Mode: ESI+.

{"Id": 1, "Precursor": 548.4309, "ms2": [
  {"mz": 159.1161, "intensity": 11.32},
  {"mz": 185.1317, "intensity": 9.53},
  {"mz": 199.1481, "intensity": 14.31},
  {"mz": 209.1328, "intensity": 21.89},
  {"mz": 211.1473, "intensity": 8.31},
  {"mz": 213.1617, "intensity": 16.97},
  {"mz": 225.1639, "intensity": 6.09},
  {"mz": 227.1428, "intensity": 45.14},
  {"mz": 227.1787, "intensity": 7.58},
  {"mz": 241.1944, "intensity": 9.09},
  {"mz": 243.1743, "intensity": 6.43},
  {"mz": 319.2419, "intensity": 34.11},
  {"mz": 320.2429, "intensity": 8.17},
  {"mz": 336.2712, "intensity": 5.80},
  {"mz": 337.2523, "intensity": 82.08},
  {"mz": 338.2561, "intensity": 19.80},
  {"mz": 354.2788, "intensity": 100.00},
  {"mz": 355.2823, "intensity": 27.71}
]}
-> Ion formula probably C33H58NO5+. Elutes at 229 s.

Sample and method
Instrument: maXis
Study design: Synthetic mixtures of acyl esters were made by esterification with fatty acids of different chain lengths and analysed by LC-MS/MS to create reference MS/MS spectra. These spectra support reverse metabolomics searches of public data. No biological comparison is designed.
This injection: run type: standard; method: LC-MS/MS, maXis Q-ToF, positive mode; material: synthetic acyl ester mixture with fatty acid C9:0
Data set: Synthetic mixtures of acyl esters
Tags: acyl esters, lipid
MassIVE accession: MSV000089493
